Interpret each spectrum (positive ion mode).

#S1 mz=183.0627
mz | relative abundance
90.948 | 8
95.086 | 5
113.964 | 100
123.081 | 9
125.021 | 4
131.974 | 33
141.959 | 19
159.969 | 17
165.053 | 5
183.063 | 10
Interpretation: Best ion formula, uncertain: C7H12NaO4+. Much of the strong signal is not assigned to this ion. Eluted at 1.4 min.

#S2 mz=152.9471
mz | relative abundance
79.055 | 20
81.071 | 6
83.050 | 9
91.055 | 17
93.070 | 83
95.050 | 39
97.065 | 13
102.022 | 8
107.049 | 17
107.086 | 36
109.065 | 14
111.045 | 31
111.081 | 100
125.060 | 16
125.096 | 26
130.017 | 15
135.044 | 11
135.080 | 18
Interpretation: Formula: undetermined. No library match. Eluted at 1.6 min.

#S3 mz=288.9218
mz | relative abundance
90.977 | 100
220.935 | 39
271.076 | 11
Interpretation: Likely inorganic or metal-containing ion. This scan alone may not settle the call. Estimated probability 0.71. Eluted at 2.1 min.

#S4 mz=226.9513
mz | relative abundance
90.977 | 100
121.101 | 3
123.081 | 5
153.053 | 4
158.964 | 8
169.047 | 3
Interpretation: Reads as salt cluster ion (C3HO4F3Na3+). Estimated probability 0.97. Eluted at 1.6 min.

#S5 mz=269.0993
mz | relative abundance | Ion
80.949 | 7 | 
95.050 | 3 | 
123.081 | 3 | 
135.081 | 3 | 
209.080 | 5 | C9H14NaO4+
211.094 | 100 | C9H16NaO4+
251.090 | 11 | C11H16NaO5+
269.100 | 88 | C11H18NaO6+ precursor
Interpretation: Best ion formula, uncertain: C11H18NaO6+. Another ion of the same compound would help confirm this. Estimated probability 0.89. Eluted at 2.4 min.

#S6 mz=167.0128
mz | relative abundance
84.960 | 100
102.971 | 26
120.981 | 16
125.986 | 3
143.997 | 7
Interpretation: Likely inorganic or metal-containing ion. Estimated probability 0.80. Eluted at 2.6 min.

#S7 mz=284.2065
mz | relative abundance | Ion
89.060 | 66 | C4H9O2+
133.086 | 57 | C6H13O3+
151.097 | 5 | C6H15O4+
177.112 | 8 | 
195.123 | 5 | C8H19O5+
239.149 | 100 | C10H23O6+
Interpretation: Tentatively 3,6,9,12,15-Pentaoxaheptadecan-1-ol, CCOCCOCCOCCOCCOCCO (C12H26O6, [M+NH4]+). Likely class: Organooxygen compounds. Estimated probability 0.55. Eluted at 1.8 min.
Possible structures for C12H26O6 [M+NH4]+ (probability): 3,6,9,12,15-Pentaoxaheptadecan-1-ol, CCOCCOCCOCCOCCOCCO, p=55%; other, p=45%

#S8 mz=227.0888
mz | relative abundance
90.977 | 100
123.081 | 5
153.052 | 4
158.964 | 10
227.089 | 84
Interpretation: Best ion formula, uncertain: C9H16NaO5+. Much of the strong signal is not assigned to this ion. Eluted at 1.6 min.

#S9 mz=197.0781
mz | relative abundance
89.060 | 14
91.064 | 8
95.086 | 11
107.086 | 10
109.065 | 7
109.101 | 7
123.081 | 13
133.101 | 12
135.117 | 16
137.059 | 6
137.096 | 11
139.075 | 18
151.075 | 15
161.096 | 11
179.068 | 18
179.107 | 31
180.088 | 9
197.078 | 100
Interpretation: Ion C8H14NaO4+, likely [M+Na]+ of C8H14O4; structure open. Eluted at 1.6 min.

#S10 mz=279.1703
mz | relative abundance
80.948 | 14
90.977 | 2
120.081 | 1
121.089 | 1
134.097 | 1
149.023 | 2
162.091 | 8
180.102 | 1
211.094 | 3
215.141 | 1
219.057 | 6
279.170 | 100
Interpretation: Best ion formula, uncertain: C15H23N2O3+. This spectrum alone may not be enough to confirm it. Eluted at 2.0 min.

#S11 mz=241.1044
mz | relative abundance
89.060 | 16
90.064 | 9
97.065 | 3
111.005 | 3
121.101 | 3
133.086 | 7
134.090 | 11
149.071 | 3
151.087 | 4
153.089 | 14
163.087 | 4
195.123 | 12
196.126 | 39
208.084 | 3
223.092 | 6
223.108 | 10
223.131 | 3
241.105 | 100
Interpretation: Best ion formula, uncertain: C10H18NaO5+. This spectrum alone may not be enough to confirm it. Eluted at 1.6 min.

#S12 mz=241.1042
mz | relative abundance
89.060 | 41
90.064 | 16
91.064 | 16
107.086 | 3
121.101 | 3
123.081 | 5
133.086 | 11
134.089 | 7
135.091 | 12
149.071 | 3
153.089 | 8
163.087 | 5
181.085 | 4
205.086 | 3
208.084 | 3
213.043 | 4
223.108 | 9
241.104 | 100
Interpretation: By mass alone: 89.060 C4H9O2+. Formula: undetermined. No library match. Eluted at 2.4 min.

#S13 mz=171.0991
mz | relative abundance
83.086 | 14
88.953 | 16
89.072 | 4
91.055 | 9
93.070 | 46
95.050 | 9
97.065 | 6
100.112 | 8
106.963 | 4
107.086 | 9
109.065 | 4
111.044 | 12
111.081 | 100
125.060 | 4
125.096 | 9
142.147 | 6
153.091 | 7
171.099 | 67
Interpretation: Tentative formulas, best first: C7H16NaO3+ 0.10. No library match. Eluted at 1.7 min.

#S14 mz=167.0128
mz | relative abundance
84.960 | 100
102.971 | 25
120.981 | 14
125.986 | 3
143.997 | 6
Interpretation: Likely inorganic or metal-containing ion. Estimated probability 0.80. Eluted at 1.8 min.

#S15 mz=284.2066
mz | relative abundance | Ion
84.960 | 6 | 
89.060 | 71 | C4H9O2+
90.063 | 9 | 
103.040 | 5 | C4H7O3+
133.086 | 55 | C6H13O3+
134.090 | 5 | 
151.096 | 7 | C6H15O4+
177.112 | 8 | 
186.992 | 4 | 
195.123 | 5 | C8H19O5+
203.070 | 4 | 
239.149 | 100 | C10H23O6+
243.054 | 4 | 
Interpretation: Tentatively 3,6,9,12,15-Pentaoxaheptadecan-1-ol, CCOCCOCCOCCOCCOCCO (C12H26O6, [M+NH4]+). Estimated probability 0.53. Eluted at 2.6 min.
Possible structures for C12H26O6 [M+NH4]+ (probability): 3,6,9,12,15-Pentaoxaheptadecan-1-ol, CCOCCOCCOCCOCCOCCO, p=53%; other, p=47%

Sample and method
Acquired on: Q Exactive
Method: IODA acquisition, positive mode
Run type: blank
Data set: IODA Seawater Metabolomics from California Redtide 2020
